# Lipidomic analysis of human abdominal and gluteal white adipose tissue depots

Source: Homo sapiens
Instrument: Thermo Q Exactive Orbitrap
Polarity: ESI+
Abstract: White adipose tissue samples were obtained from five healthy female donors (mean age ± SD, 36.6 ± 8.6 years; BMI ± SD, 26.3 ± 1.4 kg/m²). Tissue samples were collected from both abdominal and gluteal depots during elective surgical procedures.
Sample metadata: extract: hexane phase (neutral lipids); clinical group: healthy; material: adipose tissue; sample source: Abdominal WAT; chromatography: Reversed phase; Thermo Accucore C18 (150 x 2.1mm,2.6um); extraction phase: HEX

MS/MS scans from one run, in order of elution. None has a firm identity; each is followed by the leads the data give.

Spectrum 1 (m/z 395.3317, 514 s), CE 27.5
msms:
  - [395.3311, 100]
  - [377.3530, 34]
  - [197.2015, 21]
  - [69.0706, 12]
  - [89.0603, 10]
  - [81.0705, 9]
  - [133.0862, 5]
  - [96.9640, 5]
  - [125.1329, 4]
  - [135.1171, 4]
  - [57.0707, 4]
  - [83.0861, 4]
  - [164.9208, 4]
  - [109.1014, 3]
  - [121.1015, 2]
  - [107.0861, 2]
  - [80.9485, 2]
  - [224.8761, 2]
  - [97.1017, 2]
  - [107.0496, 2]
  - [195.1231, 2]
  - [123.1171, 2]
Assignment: Tentative composition C28H43O+. The call may need more than this one scan. The spectrum may be mixed.

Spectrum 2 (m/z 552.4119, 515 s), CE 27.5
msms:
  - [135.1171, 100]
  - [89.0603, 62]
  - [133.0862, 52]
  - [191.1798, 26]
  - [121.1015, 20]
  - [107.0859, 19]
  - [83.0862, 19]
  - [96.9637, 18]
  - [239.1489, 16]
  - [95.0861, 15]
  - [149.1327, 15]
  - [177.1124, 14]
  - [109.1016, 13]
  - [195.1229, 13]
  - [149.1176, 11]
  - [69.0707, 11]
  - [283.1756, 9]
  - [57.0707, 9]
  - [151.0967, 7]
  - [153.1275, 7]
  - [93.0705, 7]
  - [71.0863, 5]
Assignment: Tentative composition C28H58NO9+. Estimated probability 0.64.
Annotated peaks: 57.0707: C4H9+ | 69.0707: C5H9+ | 71.0863: C5H11+ | 83.0862: C6H11+ | 89.0603: C4H9O2+ | 93.0705: C7H9+ | 95.0861: C7H11+ | 107.0859: C8H11+ | 109.1016: C8H13+ | 133.0862: C6H13O3+ | 151.0967: C6H15O4+ | 153.1275: C10H17O+ | 177.1124: C8H17O4+ | 191.1798: C14H23+ | 195.1229: C8H19O5+ | 283.1756: C12H27O7+

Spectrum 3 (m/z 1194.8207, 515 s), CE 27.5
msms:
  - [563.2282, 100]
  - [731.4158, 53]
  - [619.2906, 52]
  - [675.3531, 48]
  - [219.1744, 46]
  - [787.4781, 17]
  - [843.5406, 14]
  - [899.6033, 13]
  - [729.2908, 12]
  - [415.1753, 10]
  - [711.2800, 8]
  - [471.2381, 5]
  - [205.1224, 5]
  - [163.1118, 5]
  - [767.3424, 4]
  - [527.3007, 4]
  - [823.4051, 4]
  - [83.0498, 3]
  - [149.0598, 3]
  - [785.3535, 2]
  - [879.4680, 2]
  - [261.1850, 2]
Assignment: Tentative composition C73H112NO12+.

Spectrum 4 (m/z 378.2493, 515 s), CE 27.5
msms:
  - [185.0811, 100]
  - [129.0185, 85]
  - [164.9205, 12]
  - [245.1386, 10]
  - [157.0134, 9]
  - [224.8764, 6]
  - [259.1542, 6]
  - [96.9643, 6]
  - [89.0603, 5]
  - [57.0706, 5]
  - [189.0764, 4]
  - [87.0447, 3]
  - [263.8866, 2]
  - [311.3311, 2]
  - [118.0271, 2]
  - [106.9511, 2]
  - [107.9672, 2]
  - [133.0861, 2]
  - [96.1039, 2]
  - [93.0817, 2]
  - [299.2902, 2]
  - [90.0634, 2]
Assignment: [M+NH4]+ of C18H32O7, probably Tributyl citrate, CCCCOC(=O)CC(O)(CC(=O)OCCCC)C(=O)OCCCC. Likely class: Carboxylic acids and derivatives. Estimated probability 0.72.
Annotated peaks: 57.0706: C4H9+ from *CCCC | 89.0603: C4H9O2+ | 129.0185: C5H5O4+ | 157.0134: C6H5O5+ | 185.0811: C9H13O4+ | 245.1386: C12H21O5+ from *C(O)(CC(=O)OCCCC)C(=O)OCCCC | 259.1542: C13H23O5+
Possible structures for C18H32O7 [M+NH4]+ (probability): Tributyl citrate, CCCCOC(=O)CC(O)(CC(=O)OCCCC)C(=O)OCCCC: 0.72 | tris(2-methylpropyl) 2-hydroxypropane-1,2,3-tricarboxylate, CC(C)COC(=O)CC(O)(CC(=O)OCC(C)C)C(=O)OCC(C)C: 0.05 | dibutyl 2-(1-butylperoxyethenyl)-2-hydroxybutanedioate, C=C(OOCCCC)C(O)(CC(=O)OCCCC)C(=O)OCCCC: 0.03 | something else: 0.20

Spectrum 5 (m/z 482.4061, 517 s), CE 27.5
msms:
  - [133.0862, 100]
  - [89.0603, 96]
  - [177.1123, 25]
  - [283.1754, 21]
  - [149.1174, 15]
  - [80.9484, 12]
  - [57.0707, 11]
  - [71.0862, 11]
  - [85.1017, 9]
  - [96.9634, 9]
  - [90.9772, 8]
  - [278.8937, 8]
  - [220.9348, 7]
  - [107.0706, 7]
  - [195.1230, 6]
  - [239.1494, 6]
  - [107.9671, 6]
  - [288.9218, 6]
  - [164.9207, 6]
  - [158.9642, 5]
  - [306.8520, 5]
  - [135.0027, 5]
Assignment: Ion C25H56NO7+, likely [M+NH4]+ of C25H52O7; structure open. Likely class: Organooxygen compounds. Estimated probability 0.87.
Annotated peaks: 57.0707: C4H9+ | 71.0862: C5H11+ | 85.1017: C6H13+ | 107.0706: C4H11O3+ | 195.1230: C8H19O5+ | 239.1494: C10H23O6+ | 283.1754: C12H27O7+
Possible structures for C25H52O7 [M+NH4]+ (probability): CCCCCCCCCCCCCOCCOCCOCCOCCOCCOCCO: 0.15 | CCCCCCCCCCCC(C)OCCOCCOCCOCCOCCOCCO (in silico): 0.08 | something else: 0.77

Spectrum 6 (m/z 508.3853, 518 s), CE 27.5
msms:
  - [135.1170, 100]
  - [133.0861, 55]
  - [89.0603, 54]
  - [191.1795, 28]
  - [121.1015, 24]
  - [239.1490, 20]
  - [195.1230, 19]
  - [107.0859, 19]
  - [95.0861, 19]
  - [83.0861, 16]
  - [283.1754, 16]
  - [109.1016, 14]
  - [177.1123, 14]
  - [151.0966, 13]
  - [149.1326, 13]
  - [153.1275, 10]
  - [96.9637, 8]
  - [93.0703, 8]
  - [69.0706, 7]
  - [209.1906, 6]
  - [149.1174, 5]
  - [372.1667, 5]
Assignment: Ion C26H54NO8+, likely [M+NH4]+ of C26H50O8; structure open. Estimated probability 0.78.
Annotated peaks: 69.0706: C5H9+ | 83.0861: C6H11+ | 89.0603: C4H9O2+ | 93.0703: C7H9+ | 95.0861: C7H11+ | 107.0859: C8H11+ | 109.1016: C8H13+ | 133.0861: C6H13O3+ | 151.0966: C6H15O4+ | 153.1275: C10H17O+ | 177.1123: C8H17O4+ | 191.1795: C14H23+ | 195.1230: C8H19O5+ | 209.1906: C14H25O+ | 283.1754: C12H27O7+

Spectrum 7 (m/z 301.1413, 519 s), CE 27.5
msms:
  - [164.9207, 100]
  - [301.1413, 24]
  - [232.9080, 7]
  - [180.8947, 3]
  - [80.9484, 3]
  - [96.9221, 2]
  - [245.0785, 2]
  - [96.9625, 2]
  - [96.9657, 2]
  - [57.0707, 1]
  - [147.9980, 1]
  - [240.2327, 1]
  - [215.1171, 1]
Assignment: Ion formula C16H22NaO4+; adduct and structure open. Another ion of the same compound would help confirm this. Much of the strong signal is not assigned to this ion.

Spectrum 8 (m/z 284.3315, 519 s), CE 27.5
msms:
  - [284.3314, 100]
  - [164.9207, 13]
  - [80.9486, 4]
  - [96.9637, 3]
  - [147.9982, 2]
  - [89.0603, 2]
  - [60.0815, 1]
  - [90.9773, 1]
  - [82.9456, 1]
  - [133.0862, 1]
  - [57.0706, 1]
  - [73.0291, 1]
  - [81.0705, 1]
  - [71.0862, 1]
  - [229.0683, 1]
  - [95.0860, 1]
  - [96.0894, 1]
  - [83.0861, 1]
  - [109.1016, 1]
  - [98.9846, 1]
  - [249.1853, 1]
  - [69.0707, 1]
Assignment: Tentative composition C19H42N+. The call may need more than this one scan. The spectrum may be mixed.
